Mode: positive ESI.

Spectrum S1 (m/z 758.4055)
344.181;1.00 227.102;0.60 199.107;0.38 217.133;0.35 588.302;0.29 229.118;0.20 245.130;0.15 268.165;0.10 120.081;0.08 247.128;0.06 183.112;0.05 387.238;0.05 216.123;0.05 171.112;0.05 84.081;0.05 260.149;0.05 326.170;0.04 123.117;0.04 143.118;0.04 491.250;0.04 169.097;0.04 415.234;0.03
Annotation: Ion C37H56N7O10+, likely [M+H]+ of C37H55N7O10; structure open. RT 2.6 min.
Peak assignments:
- m/z 84.081 C5H10N+
- m/z 120.081 C8H10N+
- m/z 123.117 C9H15+
- m/z 171.112 C8H15N2O2+
- m/z 183.112 C9H15N2O2+
- m/z 199.107 C9H15N2O3+
- m/z 216.123 C10H18NO4+
- m/z 217.133 C13H17N2O+
- m/z 227.102 C10H15N2O4+
- m/z 229.118 C10H17N2O4+
- m/z 247.128 C10H19N2O5+
- m/z 260.149 C12H22NO5+
- m/z 268.165 C13H22N3O3+
- m/z 326.170 C15H24N3O5+
- m/z 588.302 C29H42N5O8+
Chance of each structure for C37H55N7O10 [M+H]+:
- 0.15 CC(NC(=O)C(N)C(C)C)C(=O)N1CCCC1C(=O)NC(Cc1ccccc1)C(=O)N1CCCC1C(=O)NC(CCC(=O)O)C(=O)NC(C(=O)O)C(C)C (in silico)
- 0.85 something else

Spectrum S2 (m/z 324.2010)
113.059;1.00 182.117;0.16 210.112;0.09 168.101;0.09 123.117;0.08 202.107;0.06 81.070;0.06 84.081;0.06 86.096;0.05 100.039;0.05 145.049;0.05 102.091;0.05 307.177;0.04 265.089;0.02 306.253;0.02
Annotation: Ion formula probably C14H30NO7+. This ion alone may not settle the call. RT 2.6 min.
Peak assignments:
- m/z 81.070 C6H9+
- m/z 113.059 C6H9O2+
- m/z 123.117 C9H15+
- m/z 145.049 C6H9O4+
- m/z 168.101 C9H14NO2+
- m/z 210.112 C11H16NO3+

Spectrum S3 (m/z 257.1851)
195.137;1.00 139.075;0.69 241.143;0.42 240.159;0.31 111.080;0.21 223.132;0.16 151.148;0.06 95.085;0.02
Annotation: Ion C13H25N2O3+, likely [M+NH4]+ of C13H21NO3; structure open. RT 2.7 min.
Peak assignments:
- m/z 111.080 C7H11O+
- m/z 139.075 C8H11O2+
- m/z 151.148 C11H19+
- m/z 195.137 C12H19O2+
- m/z 240.159 C13H22NO3+

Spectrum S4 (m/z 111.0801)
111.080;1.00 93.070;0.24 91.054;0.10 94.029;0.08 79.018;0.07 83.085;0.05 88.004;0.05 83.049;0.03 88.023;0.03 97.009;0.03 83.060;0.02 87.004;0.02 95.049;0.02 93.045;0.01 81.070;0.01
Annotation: Ion C7H11O+, likely [M+H]+ of C7H10O; structure open. RT 2.8 min.

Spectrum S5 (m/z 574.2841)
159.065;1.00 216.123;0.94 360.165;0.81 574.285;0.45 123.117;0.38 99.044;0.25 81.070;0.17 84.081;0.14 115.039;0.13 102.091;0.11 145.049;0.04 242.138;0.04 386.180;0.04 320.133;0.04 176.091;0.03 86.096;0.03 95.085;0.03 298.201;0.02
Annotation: Ion formula probably C27H44NO12+. RT 2.9 min.
Peak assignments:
- m/z 81.070 C6H9+
- m/z 84.081 C5H10N+
- m/z 99.044 C5H7O2+
- m/z 102.091 C5H12NO+
- m/z 115.039 C5H7O3+
- m/z 123.117 C9H15+
- m/z 145.049 C6H9O4+
- m/z 159.065 C7H11O4+
- m/z 216.123 C10H18NO4+
- m/z 242.138 C12H20NO4+
- m/z 360.165 C16H26NO8+
- m/z 574.285 C27H44NO12+ precursor

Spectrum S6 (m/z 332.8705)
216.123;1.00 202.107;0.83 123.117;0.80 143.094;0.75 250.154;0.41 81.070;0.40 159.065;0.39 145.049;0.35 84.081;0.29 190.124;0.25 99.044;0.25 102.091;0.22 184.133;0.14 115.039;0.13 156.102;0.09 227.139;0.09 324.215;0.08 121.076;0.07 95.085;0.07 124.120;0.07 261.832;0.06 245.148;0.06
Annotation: Fragments with one fitting formula: 123.117 C9H15+, 121.076 C7H9N2+, 115.039 C5H7O3+, 102.091 C5H12NO+, 99.044 C5H7O2+, 95.085 C7H11+, 84.081 C5H10N+, 81.070 C6H9+. Commonly read as 84.081 (lysine or pipecolate immonium), though other structures fit. RT 2.9 min.

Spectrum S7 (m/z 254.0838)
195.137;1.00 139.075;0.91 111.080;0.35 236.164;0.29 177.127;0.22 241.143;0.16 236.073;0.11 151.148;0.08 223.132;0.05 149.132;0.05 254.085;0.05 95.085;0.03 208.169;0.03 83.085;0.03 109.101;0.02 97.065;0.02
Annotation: Ion formula probably C12H16NO3S+. This ion alone may not settle the call. RT 2.9 min.

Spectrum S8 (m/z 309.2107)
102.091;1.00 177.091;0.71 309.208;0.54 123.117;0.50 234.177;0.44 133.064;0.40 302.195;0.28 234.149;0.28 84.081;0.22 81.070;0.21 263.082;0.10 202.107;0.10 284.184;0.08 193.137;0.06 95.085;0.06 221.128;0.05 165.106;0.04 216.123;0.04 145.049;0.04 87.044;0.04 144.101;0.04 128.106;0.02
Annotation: Fragments with one fitting formula: 123.117 C9H15+, 102.091 C5H12NO+, 95.085 C7H11+, 84.081 C5H10N+, 81.070 C6H9+. Commonly read as 84.081 (lysine or pipecolate immonium), though other structures fit. RT 3.0 min.

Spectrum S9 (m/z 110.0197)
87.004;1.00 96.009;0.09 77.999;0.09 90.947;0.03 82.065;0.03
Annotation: Likely magnesium adduct ion: MgC2H4N3O+. A better scan would help confirm this. RT 3.0 min.

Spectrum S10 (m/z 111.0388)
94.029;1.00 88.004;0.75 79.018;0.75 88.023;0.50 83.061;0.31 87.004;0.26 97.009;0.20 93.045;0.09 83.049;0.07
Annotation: Not annotated. RT 3.1 min.

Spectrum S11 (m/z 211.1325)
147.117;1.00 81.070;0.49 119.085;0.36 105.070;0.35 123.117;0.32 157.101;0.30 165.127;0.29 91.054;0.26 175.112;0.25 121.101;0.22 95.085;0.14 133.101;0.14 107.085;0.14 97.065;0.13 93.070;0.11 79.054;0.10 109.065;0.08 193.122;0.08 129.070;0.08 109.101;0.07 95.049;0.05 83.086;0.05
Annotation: Tentatively the lipid FA 12:2;O2 (C12H20O4, [M+H-H2O]+). RT 3.2 min.
Peak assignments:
- m/z 79.054 C6H7+
- m/z 81.070 C6H9+
- m/z 83.086 C6H11+
- m/z 91.054 C7H7+
- m/z 93.070 C7H9+
- m/z 95.049 C6H7O+
- m/z 95.085 C7H11+
- m/z 97.065 C6H9O+
- m/z 105.070 C8H9+
- m/z 107.085 C8H11+
- m/z 109.065 C7H9O+
- m/z 109.101 C8H13+
- m/z 119.085 C9H11+
- m/z 121.101 C9H13+
- m/z 123.117 C9H15+
- m/z 129.070 C10H9+
- m/z 133.101 C10H13+
- m/z 147.117 C11H15+
- m/z 157.101 C12H13+
- m/z 165.127 C11H17O+
- m/z 175.112 C12H15O+
- m/z 193.122 C12H17O2+

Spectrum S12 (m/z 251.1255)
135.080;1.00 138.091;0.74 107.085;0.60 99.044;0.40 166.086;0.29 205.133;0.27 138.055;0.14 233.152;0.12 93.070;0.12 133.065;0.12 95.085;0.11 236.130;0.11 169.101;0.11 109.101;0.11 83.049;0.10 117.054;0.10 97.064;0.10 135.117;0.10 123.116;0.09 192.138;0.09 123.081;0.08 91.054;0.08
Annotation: Fragments with one fitting formula: 135.117 C10H15+, 135.080 C9H11O+, 123.116 C9H15+, 123.081 C8H11O+, 117.054 C5H9O3+, 109.101 C8H13+, 107.085 C8H11+, 99.044 C5H7O2+, 97.064 C6H9O+, 95.085 C7H11+, 93.070 C7H9+, 83.049 C5H7O+. RT 3.2 min.

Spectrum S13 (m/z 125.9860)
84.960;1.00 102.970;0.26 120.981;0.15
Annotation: Likely calcium adduct ion: CaC3H4NO2+. RT 3.3 min.

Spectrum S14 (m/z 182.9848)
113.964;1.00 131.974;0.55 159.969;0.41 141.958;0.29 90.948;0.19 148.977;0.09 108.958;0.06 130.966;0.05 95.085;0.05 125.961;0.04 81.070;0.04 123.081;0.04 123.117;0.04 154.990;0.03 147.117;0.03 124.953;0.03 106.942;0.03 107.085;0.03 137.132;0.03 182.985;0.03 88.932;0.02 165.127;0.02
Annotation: Reads as inorganic or metal-containing ion. RT 3.3 min.

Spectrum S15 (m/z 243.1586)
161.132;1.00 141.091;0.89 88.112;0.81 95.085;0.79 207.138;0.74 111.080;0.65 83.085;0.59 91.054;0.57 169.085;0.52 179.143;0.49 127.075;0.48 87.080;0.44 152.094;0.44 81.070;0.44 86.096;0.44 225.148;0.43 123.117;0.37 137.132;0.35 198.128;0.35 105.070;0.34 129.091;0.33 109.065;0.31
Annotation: Neutral losses: H2O to 225.148, 2 H2O to 207.138, CH2O2 + H2O to 179.143. Fragments with one fitting formula: 141.091 C8H13O2+, 137.132 C10H17+, 129.091 C7H13O2+, 127.075 C7H11O2+, 123.117 C9H15+, 111.080 C7H11O+, 109.065 C7H9O+, 95.085 C7H11+, 88.112 C5H14N+, 87.080 C5H11O+, 86.096 C5H12N+, 83.085 C6H11+, 81.070 C6H9+. Commonly read as 86.096 (leucine or isoleucine immonium), though other structures fit. RT 3.3 min.

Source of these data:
Organism: Homo sapiens
Mass spectrometer: Q Exactive
Preparation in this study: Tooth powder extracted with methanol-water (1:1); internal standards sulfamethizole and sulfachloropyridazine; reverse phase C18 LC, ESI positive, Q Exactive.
Clinical group: no disease reported
Material: tooth powder
Extract: methanol-water (1:1)
Method: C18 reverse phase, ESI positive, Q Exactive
Project: phase2 1000 teeth
